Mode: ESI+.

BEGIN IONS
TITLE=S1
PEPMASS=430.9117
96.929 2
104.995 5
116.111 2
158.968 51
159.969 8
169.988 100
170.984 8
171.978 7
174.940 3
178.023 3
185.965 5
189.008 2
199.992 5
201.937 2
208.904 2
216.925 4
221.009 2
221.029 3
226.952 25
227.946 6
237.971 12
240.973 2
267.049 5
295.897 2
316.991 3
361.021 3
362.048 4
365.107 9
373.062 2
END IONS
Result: Likely inorganic or metal-containing ion. A better scan would help confirm this. (p = 0.75). Eluted at 0.2 min.

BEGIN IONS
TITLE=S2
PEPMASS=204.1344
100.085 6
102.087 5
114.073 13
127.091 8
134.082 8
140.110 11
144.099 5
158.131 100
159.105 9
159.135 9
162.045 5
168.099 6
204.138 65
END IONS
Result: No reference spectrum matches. Candidate ion formulas, none certain: C8H18N3O3+, score 0.17. Precursor loses CH2O2 to 158.131. Eluted at 0.4 min.

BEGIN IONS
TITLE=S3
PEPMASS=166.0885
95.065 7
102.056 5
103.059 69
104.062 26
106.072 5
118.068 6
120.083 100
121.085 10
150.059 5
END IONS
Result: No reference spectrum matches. Candidate ion formulas, none certain: C6H16NO2S+, score 0.72. If right, neutral C6H15NO2S, [M+H]+. Under C6H16NO2S+: assigned ions: 150.059 C5H12NO2S+, 120.083 C5H14NS+, 118.068 C5H12NS+, 103.059 C5H11S+, 102.056 C4H8NO2+. Precursor loses CH2O2 to 120.083. Eluted at 0.8 min.

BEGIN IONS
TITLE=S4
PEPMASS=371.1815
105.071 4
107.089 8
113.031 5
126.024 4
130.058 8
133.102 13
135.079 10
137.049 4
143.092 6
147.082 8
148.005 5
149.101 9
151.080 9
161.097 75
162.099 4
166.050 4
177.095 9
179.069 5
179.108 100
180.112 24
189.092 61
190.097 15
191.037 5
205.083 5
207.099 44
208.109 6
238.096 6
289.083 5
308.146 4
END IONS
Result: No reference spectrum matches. No confident formula. Small ions: 143.092 C5H11N4O+, 133.102 C10H13+. Eluted at 0.8 min.

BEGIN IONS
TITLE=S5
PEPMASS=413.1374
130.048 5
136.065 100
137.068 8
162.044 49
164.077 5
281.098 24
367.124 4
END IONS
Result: [M+H]+ of C15H20N6O8, probably N6-Threonylcarbamoyladenosine, CC(O)C(NC(=O)Nc1ncnc2c1ncn2C1OC(CO)C(O)C1O)C(=O)O. Class: Purine nucleosides. (p = 0.74). Eluted at 2.3 min.
Chance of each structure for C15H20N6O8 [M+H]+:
  N6-Threonylcarbamoyladenosine, CC(O)C(NC(=O)Nc1ncnc2c1ncn2C1OC(CO)C(O)C1O)C(=O)O 0.74
  not listed 0.26

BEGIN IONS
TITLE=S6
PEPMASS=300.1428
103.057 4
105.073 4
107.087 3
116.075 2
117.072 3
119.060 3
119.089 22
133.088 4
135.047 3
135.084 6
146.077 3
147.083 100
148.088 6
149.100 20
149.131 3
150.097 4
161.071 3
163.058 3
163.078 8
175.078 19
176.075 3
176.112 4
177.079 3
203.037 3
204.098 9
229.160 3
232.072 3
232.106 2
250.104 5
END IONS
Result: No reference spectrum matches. Candidate ion formulas, none certain: C18H22NOS+, score 0.14. Eluted at 2.5 min.

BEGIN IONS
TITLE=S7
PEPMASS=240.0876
95.051 5
109.069 11
119.086 8 C9H11+
136.081 7
137.062 100 C8H9O2+
137.095 5
138.067 9
147.081 35 C10H11O+
165.057 59
165.129 7
175.074 12
189.086 5
END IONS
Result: Best ion formula, uncertain: C11H14NO5+. Another ion of the same compound would help confirm this. (p = 0.63). Eluted at 2.6 min.

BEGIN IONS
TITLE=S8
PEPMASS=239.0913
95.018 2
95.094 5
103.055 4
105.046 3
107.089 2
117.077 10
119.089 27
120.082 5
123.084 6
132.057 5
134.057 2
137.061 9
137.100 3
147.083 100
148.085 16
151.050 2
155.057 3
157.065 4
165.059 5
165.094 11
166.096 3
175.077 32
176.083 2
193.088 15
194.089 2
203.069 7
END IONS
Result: Ion formula C12H15O5+; adduct and structure open. A better scan would help confirm this. Much of the strong signal is not assigned to this ion. Eluted at 2.7 min.

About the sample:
Source given for the study: animalia
Mass spectrometer: maXis
Preparation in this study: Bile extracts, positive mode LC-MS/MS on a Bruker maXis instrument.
Method: positive mode LC-MS/MS, maXis
Material: bile
Title: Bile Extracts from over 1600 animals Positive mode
